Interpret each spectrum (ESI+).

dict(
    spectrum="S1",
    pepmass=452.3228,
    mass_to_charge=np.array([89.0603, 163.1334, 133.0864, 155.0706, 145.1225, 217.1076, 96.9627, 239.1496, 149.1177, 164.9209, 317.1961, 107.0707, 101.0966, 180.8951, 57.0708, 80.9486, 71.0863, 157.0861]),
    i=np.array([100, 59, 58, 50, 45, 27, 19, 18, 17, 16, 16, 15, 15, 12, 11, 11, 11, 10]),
    ann=["C4H9O2+", "C8H19O3+ (piece *OCCOCCOCCCC)", "C6H13O3+", "C8H11O3+", "C8H17O2+ (piece *CCOCCOCCCC)", "C10H17O5+", "", "C10H23O6+", "C7H17O3+", "", "", "C4H11O3+", "C6H13O+ (piece *CCOCCCC)", "", "C4H9+ (piece *CCCC)", "", "C5H11+", "C8H13O3+"]
)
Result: Likely Bis[2-(2-butoxyethoxy)ethyl] hexandioate, CCCCOCCOCCOC(=O)CCCCC(=O)OCCOCCOCCCC (C22H42O8, [M+NH4]+). tR 0.5 min. CE 27.5.
Possible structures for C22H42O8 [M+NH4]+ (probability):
- 0.71 Bis[2-(2-butoxyethoxy)ethyl] hexandioate, CCCCOCCOCCOC(=O)CCCCC(=O)OCCOCCOCCCC
- 0.29 something else

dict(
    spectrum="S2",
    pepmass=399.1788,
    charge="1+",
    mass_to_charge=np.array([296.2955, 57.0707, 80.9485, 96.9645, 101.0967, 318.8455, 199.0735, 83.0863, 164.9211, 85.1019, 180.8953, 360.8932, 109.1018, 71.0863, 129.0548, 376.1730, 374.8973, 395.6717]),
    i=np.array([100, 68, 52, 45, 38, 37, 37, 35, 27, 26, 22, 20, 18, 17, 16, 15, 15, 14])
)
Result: Composition C18H32KO7+; not identified further. Another ion of the same compound would help confirm this. Much of the strong signal is not assigned to this ion. tR 0.6 min. CE 27.5.

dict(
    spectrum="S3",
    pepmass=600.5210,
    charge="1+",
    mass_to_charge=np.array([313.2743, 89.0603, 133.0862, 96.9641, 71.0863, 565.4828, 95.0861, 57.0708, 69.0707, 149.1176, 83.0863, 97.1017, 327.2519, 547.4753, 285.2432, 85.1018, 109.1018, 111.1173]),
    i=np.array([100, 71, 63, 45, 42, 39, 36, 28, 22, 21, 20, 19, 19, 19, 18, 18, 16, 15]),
    ann=["C19H37O3+", "", "", "", "C5H11+", "", "C7H11+", "C4H9+", "C5H9+", "C7H17O3+", "C6H11+", "C7H13+", "", "C35H63O4+ (loss of 2 H2O + NH3)", "C17H33O3+", "C6H13+", "C8H13+", "C8H15+"]
)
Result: Ion formula probably C35H70NO6+. tR 0.6 min. CE 27.5.

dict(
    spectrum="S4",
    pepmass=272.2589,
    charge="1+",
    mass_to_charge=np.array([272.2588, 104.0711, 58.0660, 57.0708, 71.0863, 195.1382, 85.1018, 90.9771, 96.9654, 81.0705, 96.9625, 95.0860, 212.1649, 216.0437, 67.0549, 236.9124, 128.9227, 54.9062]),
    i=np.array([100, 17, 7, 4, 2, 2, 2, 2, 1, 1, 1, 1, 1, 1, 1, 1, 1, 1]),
    ann=["C16H34NO2+ precursor", "C4H10NO2+", "C3H8N+", "C4H9+", "C5H11+", "", "C6H13+", "", "", "C6H9+", "", "C7H11+", "", "", "C5H7+", "", "", ""]
)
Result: [M+H]+ of C16H33NO2; probably 2-(Dodecyldimethylammonio)acetate, CCCCCCCCCCCC[N+](C)(C)CC(=O)[O-] or a near isomer. tR 0.6 min. CE 27.5.
Possible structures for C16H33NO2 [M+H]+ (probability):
- 0.71 2-(Dodecyldimethylammonio)acetate, CCCCCCCCCCCC[N+](C)(C)CC(=O)[O-]
- 0.29 something else

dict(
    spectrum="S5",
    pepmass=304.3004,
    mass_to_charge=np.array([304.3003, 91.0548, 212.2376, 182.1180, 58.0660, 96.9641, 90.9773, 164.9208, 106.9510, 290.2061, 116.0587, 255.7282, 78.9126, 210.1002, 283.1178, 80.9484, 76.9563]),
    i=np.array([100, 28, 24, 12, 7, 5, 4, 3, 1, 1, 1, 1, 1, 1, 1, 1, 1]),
    ann=["C21H38N+ precursor", "C7H7+", "C14H30N+ (loss of C7H8)", "", "C3H8N+", "", "", "", "", "", "", "", "", "", "", "", ""]
)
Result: [M]+ of C21H38N; a weak lead is Benzododecinium, CCCCCCCCCCCC[N+](C)(C)Cc1ccccc1 or something close to it. The call may need more than this one scan. tR 0.6 min. CE 27.5.
Possible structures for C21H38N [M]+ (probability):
- 0.60 Benzododecinium, CCCCCCCCCCCC[N+](C)(C)Cc1ccccc1
- 0.40 something else

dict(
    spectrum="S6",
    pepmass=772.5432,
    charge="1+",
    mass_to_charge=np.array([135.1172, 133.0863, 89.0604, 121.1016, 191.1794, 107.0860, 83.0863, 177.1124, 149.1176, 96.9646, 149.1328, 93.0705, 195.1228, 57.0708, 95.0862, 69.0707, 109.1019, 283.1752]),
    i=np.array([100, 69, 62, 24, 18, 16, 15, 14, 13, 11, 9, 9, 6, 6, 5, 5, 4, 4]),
    ann=["C10H15+", "C6H13O3+", "C4H9O2+", "C9H13+", "C14H23+", "C8H11+", "C6H11+", "C8H17O4+", "C7H17O3+", "", "C11H17+", "C7H9+", "C8H19O5+", "C4H9+", "C7H11+", "C5H9+", "C8H13+", ""]
)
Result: Ion formula probably C38H78NO14+. The call may need more than this one scan. tR 0.6 min. CE 27.5.

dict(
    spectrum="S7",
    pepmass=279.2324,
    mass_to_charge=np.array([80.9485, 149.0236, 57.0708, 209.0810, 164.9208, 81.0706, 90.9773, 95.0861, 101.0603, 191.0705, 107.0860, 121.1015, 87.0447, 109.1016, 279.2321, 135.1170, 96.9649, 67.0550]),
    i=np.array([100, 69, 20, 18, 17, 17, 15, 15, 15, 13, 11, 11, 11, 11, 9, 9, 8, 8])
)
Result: Ion formula probably C18H31O2+. A better scan would help confirm this. Much of the strong signal is not assigned to this ion. The spectrum may be mixed. tR 0.6 min. CE 27.5.

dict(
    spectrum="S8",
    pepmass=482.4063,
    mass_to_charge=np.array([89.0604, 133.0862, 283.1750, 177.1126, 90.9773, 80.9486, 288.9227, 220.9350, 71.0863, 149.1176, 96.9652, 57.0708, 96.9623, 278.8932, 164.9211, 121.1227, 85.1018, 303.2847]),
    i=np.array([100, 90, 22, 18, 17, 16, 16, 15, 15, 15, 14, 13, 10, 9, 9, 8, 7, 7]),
    ann=["", "", "", "", "", "", "", "", "C5H11+", "C7H17O3+", "", "C4H9+", "", "", "", "", "C6H13+", ""]
)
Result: Likely formula C25H52O7 ([M+NH4]+, ion C25H56NO7+). tR 0.6 min. CE 27.5.
Possible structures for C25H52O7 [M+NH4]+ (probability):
- 0.14 CCCCCCCCCCCCCOCCOCCOCCOCCOCCOCCO
- 0.08 CCCCCCCCCCCC(C)OCCOCCOCCOCCOCCOCCO (in silico)
- 0.78 something else

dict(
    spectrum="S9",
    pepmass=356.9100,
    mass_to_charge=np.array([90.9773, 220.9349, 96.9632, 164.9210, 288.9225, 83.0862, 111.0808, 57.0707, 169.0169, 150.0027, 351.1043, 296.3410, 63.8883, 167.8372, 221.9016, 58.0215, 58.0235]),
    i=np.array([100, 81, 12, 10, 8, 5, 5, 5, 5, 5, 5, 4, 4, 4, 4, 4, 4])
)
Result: Reads as inorganic or metal-containing ion. A better scan would help confirm this. The spectrum may be mixed. tR 0.7 min. CE 27.5.

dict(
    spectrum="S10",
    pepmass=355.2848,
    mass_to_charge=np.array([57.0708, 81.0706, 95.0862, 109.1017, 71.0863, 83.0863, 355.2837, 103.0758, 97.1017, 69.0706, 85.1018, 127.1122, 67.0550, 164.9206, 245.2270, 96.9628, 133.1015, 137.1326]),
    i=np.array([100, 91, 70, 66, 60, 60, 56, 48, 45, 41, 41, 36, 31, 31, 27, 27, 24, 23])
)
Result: Low-mass fragments fit 137.1326 C10H17+, 133.1015 C10H13+, 127.1122 C8H15O+, 109.1017 C8H13+, 103.0758 C5H11O2+, 97.1017 C7H13+, 95.0862 C7H11+, 85.1018 C6H13+, 83.0863 C6H11+, 81.0706 C6H9+, 71.0863 C5H11+, 69.0706 C5H9+, 67.0550 C5H7+. No formula scored well. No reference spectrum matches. tR 0.7 min. CE 27.5.

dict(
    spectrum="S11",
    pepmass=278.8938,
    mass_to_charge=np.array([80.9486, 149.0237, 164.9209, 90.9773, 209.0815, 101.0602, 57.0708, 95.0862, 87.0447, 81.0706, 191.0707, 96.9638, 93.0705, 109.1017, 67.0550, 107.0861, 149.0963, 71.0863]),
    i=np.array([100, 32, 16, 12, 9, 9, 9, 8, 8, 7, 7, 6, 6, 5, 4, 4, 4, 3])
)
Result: No formula scored well. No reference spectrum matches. The spectrum may be mixed. tR 0.7 min. CE 27.5.

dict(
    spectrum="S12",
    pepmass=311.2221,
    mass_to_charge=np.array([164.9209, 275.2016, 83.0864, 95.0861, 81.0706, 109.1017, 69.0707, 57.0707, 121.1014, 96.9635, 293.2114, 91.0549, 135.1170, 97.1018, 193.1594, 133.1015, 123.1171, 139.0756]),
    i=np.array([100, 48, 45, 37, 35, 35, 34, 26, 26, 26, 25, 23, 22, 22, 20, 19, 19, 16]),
    ann=["", "C18H27O2+ (loss of 2 H2O)", "C6H11+", "C7H11+", "C6H9+", "C8H13+", "C5H9+", "C4H9+", "C9H13+", "", "", "C7H7+", "C10H15+", "C7H13+", "C13H21O+", "C10H13+", "C9H15+", "C8H11O2+"]
)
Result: Composition C18H31O4+; not identified further. tR 0.7 min. CE 27.5.

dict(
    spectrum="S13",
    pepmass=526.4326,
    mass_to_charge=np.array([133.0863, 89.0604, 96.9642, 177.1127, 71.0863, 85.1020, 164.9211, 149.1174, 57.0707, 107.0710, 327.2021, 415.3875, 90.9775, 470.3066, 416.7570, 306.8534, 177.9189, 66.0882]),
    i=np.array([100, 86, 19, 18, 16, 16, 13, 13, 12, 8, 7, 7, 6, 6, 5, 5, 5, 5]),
    ann=["", "", "", "", "C5H11+", "C6H13+", "", "C7H17O3+", "C4H9+", "C4H11O3+", "C14H31O8+", "", "", "", "", "", "", ""]
)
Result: Likely formula C27H56O8 ([M+NH4]+, ion C27H60NO8+). Likely class: Organooxygen compounds. tR 0.7 min. CE 27.5.
Possible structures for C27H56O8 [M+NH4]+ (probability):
- 0.13 CCCCCCCCCCCCCOCCOCCOCCOCCOCCOCCOCCO
- 0.07 CC(C)CCCCCCCCCCOCCOCCOCCOCCOCCOCCOCCO
- 0.04 CCCCCCCCCCCC(C)OCCOCCOCCOCCOCCOCCOCCO (in silico)
- 0.76 something else

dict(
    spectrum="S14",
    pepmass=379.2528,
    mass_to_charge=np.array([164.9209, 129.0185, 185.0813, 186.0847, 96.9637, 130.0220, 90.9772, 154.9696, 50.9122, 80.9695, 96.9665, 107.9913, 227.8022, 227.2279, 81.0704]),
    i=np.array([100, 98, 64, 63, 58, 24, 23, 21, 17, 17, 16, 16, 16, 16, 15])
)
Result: Composition C18H36NO7+; not identified further. The selected precursor is its M+1 isotope peak. tR 0.7 min. CE 27.5.

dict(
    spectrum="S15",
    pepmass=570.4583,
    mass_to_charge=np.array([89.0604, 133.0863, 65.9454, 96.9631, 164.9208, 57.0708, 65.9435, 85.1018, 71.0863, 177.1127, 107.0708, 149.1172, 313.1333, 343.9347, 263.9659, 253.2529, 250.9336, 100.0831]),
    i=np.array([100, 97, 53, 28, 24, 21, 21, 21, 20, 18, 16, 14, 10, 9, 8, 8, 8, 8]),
    ann=["C4H9O2+", "C6H13O3+", "", "", "", "C4H9+", "", "C6H13+", "C5H11+", "C8H17O4+", "C4H11O3+", "C7H17O3+", "", "", "", "C17H33O+", "", ""]
)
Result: Likely formula C29H60O9 ([M+NH4]+, ion C29H64NO9+). tR 0.7 min. CE 27.5.
Possible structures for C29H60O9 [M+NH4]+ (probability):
- 0.17 CCCCCCCCCCCCCOCCOCCOCCOCCOCCOCCOCCOCCO
- 0.83 something else

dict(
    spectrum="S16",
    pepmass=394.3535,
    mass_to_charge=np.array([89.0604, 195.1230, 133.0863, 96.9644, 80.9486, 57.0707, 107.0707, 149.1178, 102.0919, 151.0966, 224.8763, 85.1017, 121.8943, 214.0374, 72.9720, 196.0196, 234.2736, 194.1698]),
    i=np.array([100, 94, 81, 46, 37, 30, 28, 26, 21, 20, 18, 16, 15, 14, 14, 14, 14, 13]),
    ann=["", "C8H19O5+", "", "", "", "C4H9+", "C4H11O3+", "C7H17O3+", "", "C6H15O4+", "", "C6H13+", "", "", "", "", "", ""]
)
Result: Composition C21H48NO5+; not identified further. Likely class: Organooxygen compounds. A better scan would help confirm this. tR 0.7 min. CE 27.5.

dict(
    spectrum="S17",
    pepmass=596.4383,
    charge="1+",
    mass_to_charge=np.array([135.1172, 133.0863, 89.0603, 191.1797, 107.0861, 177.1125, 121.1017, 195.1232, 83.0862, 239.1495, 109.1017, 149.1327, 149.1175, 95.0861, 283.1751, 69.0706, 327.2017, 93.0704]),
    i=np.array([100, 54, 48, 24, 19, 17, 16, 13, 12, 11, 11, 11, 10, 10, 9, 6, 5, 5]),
    ann=["C10H15+", "C6H13O3+", "C4H9O2+", "C14H23+", "C8H11+", "C8H17O4+", "C9H13+", "C8H19O5+", "C6H11+", "C10H23O6+", "C8H13+", "C11H17+", "C7H17O3+", "C7H11+", "", "C5H9+", "", "C7H9+"]
)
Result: Ion formula probably C30H62NO10+. tR 0.7 min. CE 27.5.

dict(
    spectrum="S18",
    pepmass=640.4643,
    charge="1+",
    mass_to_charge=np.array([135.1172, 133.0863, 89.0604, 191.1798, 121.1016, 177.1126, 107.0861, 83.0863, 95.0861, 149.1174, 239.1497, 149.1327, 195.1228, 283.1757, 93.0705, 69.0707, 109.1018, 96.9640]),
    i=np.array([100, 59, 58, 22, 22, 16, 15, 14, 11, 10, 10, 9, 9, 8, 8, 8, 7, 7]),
    ann=["C10H15+", "C6H13O3+", "C4H9O2+", "C14H23+", "C9H13+", "C8H17O4+", "C8H11+", "C6H11+", "C7H11+", "C7H17O3+", "C10H23O6+", "C11H17+", "C8H19O5+", "C12H27O7+", "C7H9+", "C5H9+", "C8H13+", ""]
)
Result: Ion formula probably C32H66NO11+. The call may need more than this one scan. tR 0.7 min. CE 27.5.

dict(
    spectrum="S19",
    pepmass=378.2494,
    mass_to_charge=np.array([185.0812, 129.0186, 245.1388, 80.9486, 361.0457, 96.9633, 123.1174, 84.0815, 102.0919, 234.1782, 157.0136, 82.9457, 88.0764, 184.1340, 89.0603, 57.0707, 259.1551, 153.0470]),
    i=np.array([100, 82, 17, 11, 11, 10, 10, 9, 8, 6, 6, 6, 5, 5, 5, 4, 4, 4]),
    ann=["C9H13O4+", "C5H5O4+", "C12H21O5+", "", "", "", "C9H15+", "", "", "", "C6H5O5+", "", "", "C10H18NO2+", "C4H9O2+", "", "", ""]
)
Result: Tentatively Tributyl citrate, CCCCOC(=O)CC(O)(CC(=O)OCCCC)C(=O)OCCCC (C18H32O7, [M+NH4]+). Likely class: Carboxylic acids and derivatives. tR 0.7 min. CE 27.5.
Possible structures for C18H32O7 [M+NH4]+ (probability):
- 0.69 Tributyl citrate, CCCCOC(=O)CC(O)(CC(=O)OCCCC)C(=O)OCCCC
- 0.08 dibutyl 2-(1-butylperoxyethenyl)-2-hydroxybutanedioate, C=C(OOCCCC)C(O)(CC(=O)OCCCC)C(=O)OCCCC
- 0.05 tris(2-methylpropyl) 2-hydroxypropane-1,2,3-tricarboxylate, CC(C)COC(=O)CC(O)(CC(=O)OCC(C)C)C(=O)OCC(C)C
- 0.03 CCCCOC(=O)CC(O)(CC(=O)OCC(C)C)C(=O)OCC(C)C
- 0.15 something else

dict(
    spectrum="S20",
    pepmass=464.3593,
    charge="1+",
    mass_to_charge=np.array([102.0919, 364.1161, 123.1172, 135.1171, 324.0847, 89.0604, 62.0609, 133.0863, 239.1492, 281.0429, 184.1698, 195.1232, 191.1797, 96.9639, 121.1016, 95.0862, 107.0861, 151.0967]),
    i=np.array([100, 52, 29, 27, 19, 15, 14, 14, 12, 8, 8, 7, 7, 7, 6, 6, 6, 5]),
    ann=["", "", "C9H15+", "C10H15+", "", "", "", "", "C10H23O6+", "", "C11H22NO+", "C8H19O5+", "C14H23+", "", "C9H13+", "C7H11+", "C8H11+", "C6H15O4+"]
)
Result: Ion formula probably C24H50NO7+. The call may need more than this one scan. tR 0.7 min. CE 27.5.

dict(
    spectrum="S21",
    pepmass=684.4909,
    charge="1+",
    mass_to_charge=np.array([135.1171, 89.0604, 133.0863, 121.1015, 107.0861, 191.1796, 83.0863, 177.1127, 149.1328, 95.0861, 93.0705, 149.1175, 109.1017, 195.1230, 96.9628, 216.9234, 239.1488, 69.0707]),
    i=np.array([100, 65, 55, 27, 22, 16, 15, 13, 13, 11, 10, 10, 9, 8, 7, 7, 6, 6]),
    ann=["C10H15+", "C4H9O2+", "C6H13O3+", "C9H13+", "C8H11+", "C14H23+", "C6H11+", "C8H17O4+", "C11H17+", "C7H11+", "C7H9+", "C7H17O3+", "C8H13+", "C8H19O5+", "", "", "", "C5H9+"]
)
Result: Ion formula probably C34H70NO12+. tR 0.7 min. CE 27.5.
Possible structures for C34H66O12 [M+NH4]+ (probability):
- 0.35 CC(C)CC(C)(C#CC(C)(CC(C)C)OCCOCCOCCOCCOCCO)OCCOCCOCCOCCOCCO
- 0.65 something else

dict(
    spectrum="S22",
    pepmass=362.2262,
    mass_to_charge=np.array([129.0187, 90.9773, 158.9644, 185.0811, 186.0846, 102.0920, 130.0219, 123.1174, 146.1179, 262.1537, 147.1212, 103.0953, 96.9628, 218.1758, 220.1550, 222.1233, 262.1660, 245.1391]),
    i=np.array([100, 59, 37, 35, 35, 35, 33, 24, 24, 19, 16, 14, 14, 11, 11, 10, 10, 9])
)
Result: Composition C18H33O7+; not identified further. The selected precursor is its M+1 isotope peak. tR 0.8 min. CE 27.5.

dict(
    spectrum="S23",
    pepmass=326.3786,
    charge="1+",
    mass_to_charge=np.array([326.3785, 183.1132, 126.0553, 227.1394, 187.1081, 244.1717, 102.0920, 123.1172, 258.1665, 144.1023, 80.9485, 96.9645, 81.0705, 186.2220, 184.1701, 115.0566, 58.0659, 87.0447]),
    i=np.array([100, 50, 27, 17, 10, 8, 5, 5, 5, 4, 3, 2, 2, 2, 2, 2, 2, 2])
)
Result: Ion formula probably C22H48N+. The call may need more than this one scan. The spectrum may be mixed. tR 0.8 min. CE 27.5.

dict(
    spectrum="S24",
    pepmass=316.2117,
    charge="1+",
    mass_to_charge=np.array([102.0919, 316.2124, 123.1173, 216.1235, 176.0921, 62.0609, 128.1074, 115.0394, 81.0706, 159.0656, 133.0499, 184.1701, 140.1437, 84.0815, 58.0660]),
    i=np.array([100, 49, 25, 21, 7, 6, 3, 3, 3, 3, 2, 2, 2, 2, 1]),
    ann=["C5H12NO+", "C16H30NO5+ precursor", "C9H15+", "C10H18NO4+", "C7H14NO4+", "C2H8NO+", "", "", "", "", "", "", "", "", ""]
)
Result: Likely formula C16H29NO5 ([M+H]+, ion C16H30NO5+). tR 0.8 min. CE 27.5.
Possible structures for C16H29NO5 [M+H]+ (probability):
- 0.11 COC(=O)CCC(=O)OCCN1C(C)(C)CC(O)CC1(C)C
- 0.03 CC1(C)CC(OC(=O)CCCC(=O)O)CC(C)(C)N1CCO (in silico)
- 0.03 COC(=O)CCC(=O)OC1CC(C)(C)N(CCO)C(C)(C)C1 (in silico)
- 0.83 something else

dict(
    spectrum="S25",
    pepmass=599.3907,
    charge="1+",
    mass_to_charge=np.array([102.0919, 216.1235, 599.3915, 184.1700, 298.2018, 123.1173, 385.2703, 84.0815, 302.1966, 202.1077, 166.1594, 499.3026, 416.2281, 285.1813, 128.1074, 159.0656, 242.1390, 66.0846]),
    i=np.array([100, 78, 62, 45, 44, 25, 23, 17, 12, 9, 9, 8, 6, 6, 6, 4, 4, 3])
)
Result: Candidate ion formulas, none certain: C31H55N2O9+ 0.66. Assuming C31H55N2O9+: fragment formulas: 499.3026 C25H43N2O8+, 385.2703 C20H37N2O5+, 302.1966 C15H28NO5+, 298.2018 C16H28NO4+, 285.1813 C14H25N2O4+, 242.1390 C12H20NO4+, 216.1235 C10H18NO4+, 202.1077 C9H16NO4+, 184.1700 C11H22NO+, 166.1594 C11H20N+, 159.0656 C7H11O4+, 128.1074 C7H14NO+, 123.1173 C9H15+, 102.0919 C5H12NO+, 84.0815 C5H10N+. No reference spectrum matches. tR 0.8 min. CE 27.5.

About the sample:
Sample origin: Homo sapiens
Acquired on: Thermo Q Exactive Orbitrap
Study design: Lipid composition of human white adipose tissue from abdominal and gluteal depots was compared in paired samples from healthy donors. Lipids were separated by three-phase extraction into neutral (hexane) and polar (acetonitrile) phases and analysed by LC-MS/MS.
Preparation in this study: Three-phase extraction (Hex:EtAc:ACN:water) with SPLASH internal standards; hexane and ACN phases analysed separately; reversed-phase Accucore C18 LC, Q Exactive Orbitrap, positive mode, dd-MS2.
Extract: acetonitrile phase (polar lipids)
Clinical group: healthy
Material: adipose tissue
This injection: sample source: Abdominal WAT
Study: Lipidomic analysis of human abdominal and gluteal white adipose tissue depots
